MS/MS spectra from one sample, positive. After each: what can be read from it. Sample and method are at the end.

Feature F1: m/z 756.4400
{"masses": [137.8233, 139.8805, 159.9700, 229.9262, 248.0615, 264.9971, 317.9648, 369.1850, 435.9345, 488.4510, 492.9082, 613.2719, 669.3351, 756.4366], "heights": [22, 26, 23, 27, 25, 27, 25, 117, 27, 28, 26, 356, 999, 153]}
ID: Ranked ion formulas (unconfirmed): C35H66NO16+ (73% of fragment height). tR 8.1 min.

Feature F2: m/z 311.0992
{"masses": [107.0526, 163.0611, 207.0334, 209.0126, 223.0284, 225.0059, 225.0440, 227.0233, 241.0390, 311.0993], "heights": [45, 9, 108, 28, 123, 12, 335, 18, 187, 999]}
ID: Reads as siloxane background ion. tR 8.2 min.

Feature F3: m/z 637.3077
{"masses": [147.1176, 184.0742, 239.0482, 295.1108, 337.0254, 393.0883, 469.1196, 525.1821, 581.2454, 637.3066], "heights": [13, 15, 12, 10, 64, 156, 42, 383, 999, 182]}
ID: Ranked ion formulas (unconfirmed): C29H49O15+ (100% of fragment height). Mass differences fit C4H8 to 581.2454. tR 8.4 min.

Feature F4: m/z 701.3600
{"masses": [189.0321, 241.0639, 245.0951, 297.1266, 301.1577, 315.1375, 345.1480, 371.2001, 401.2108, 701.3608], "heights": [56, 144, 235, 14, 34, 17, 20, 37, 999, 63], "label": ["C7H10O4P+", "", "", "", "", "", "", "", "C20H34O6P+", "precursor"]}
ID: Ion formula probably C35H59O10P2+. tR 8.4 min.

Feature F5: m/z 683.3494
{"masses": [147.1175, 175.0164, 181.0270, 203.0480, 227.0482, 231.0793, 239.0481, 257.0587, 259.1109, 283.1108, 295.1114, 311.1425, 313.1216, 339.1734, 341.1523, 367.2057, 369.1846, 397.2159, 487.1310, 515.1616, 543.1939, 571.2247, 599.2569, 627.2875, 655.3198, 683.3506], "heights": [10, 24, 200, 13, 36, 30, 12, 17, 74, 123, 13, 12, 294, 25, 11, 18, 999, 24, 39, 26, 340, 335, 312, 673, 87, 333], "label": ["", "", "C5H10O5P+", "", "", "", "", "", "", "", "", "", "", "", "", "", "", "", "", "", "C25H37O9P2+", "C27H41O9P2+", "C29H45O9P2+ (C6H12 lost)", "C31H49O9P2+ (C4H8 lost)", "C33H53O9P2+ (C2H4 lost)", "precursor"]}
ID: Ion formula probably C35H57O9P2+. This ion alone may not settle the call. tR 8.5 min.

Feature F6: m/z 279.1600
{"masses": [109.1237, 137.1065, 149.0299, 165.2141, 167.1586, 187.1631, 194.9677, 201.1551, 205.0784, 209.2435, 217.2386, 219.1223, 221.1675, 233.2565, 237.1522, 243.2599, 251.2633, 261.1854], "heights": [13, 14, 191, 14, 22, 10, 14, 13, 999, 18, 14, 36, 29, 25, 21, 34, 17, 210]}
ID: The ion is C16H23O4+. This scan alone may not settle the call. Some main peaks are unassigned, so the spectrum may be mixed. tR 8.5 min.

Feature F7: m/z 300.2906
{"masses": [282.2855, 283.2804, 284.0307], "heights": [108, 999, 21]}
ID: The ion is C18H38NO2+. Some main peaks are unassigned, so the spectrum may be mixed. tR 8.9 min.

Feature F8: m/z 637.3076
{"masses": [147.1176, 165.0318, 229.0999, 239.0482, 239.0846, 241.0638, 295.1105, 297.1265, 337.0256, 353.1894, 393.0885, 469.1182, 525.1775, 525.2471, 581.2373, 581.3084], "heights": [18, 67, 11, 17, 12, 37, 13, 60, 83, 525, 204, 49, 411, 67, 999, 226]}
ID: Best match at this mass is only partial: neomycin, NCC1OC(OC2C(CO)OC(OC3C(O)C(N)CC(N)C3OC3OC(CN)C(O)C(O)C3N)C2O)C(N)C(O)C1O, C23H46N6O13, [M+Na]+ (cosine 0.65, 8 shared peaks). tR 9.0 min.

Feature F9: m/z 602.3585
{"masses": [166.0231, 219.1754, 241.1574, 384.1911, 602.3589], "heights": [203, 131, 22, 190, 999], "label": ["C4H5N3NaO3+", "C15H23O+ (piece *Cc1cc(C(C)(C)C)c(O)c(C(C)(C)C)c1)", "", "", "precursor"]}
ID: [M+Na]+ of C34H49N3O5, probably Cn1c(=O)n(Cc2cc(C(C)(C)C)c(O)c(C(C)(C)C)c2)c(=O)n(Cc2cc(C(C)(C)C)c(O)c(C(C)(C)C)c2)c1=O. Likely class: Benzene and substituted derivatives. tR 9.1 min.
Structure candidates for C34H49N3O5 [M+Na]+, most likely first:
- 0.77 Cn1c(=O)n(Cc2cc(C(C)(C)C)c(O)c(C(C)(C)C)c2)c(=O)n(Cc2cc(C(C)(C)C)c(O)c(C(C)(C)C)c2)c1=O
- 0.23 not listed

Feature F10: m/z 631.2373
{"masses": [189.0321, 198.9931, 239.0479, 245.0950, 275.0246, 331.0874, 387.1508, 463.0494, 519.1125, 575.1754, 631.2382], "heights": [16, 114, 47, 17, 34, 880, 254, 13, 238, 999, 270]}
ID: Ranked ion formulas (unconfirmed): C25H44O16P+ (100% of fragment height). Mass differences fit C4H8 to 575.1754. tR 9.3 min.

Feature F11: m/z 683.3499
{"masses": [175.0162, 181.0269, 184.0741, 203.0479, 227.0480, 231.0791, 257.0587, 259.1106, 283.1106, 295.1115, 313.1214, 339.1735, 367.2046, 369.1844, 397.2154, 487.1306, 515.1612, 543.1935, 571.2244, 599.2565, 627.2870, 655.3192, 683.3501], "heights": [24, 188, 10, 12, 32, 25, 15, 87, 116, 13, 286, 29, 24, 999, 26, 37, 23, 330, 348, 312, 752, 87, 418], "label": ["", "C5H10O5P+", "", "", "", "", "", "", "", "", "", "", "", "", "", "", "", "C25H37O9P2+", "C27H41O9P2+", "C29H45O9P2+ (C6H12 lost)", "C31H49O9P2+ (C4H8 lost)", "C33H53O9P2+ (C2H4 lost)", "precursor"]}
ID: Ion formula probably C35H57O9P2+. This ion alone may not settle the call. tR 9.3 min.

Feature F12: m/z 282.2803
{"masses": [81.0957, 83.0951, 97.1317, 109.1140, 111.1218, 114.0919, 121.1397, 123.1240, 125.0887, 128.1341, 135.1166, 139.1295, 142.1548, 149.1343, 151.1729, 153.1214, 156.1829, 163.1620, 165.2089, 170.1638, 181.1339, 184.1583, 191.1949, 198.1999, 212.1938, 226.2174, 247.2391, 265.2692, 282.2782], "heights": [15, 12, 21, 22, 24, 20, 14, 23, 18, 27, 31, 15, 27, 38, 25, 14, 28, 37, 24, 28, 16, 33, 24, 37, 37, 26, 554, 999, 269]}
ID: The ion is C18H36NO+. This scan alone may not settle the call. Some main peaks are unassigned, so the spectrum may be mixed. tR 9.4 min.

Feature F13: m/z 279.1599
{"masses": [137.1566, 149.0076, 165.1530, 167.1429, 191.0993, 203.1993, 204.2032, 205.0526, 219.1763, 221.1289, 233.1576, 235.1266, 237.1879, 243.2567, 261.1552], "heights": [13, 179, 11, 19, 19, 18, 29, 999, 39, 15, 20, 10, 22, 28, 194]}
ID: The ion is C16H23O4+. This scan alone may not settle the call. Some main peaks are unassigned, so the spectrum may be mixed. tR 9.5 min.

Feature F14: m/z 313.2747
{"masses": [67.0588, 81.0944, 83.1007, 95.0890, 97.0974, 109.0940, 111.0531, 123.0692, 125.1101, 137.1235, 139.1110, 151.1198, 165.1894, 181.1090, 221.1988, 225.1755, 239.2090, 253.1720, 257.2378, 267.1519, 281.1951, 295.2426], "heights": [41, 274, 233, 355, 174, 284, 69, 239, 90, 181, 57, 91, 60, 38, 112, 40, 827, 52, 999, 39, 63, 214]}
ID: The ion is C19H37O3+. This scan alone may not settle the call. tR 9.5 min.

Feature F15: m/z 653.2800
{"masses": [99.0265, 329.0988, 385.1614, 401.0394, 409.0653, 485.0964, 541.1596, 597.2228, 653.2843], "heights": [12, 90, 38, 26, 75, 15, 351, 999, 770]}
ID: Ranked ion formulas (unconfirmed): C36H40F3N2O6+ (100% of fragment height). tR 9.6 min.

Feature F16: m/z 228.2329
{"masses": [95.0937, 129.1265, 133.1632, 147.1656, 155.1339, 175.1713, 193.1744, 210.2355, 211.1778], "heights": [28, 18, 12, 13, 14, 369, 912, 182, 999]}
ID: The ion is C14H30NO+. This scan alone may not settle the call. Some main peaks are unassigned, so the spectrum may be mixed. tR 9.6 min.

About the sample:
Sample origin: Homo sapiens
MS platform: LTQ Velos ETD
Run details: method: LC-MS/MS lipidomics, positive mode; clinical group: reference population, no known metabolic disease; material: cerebrospinal fluid
Study: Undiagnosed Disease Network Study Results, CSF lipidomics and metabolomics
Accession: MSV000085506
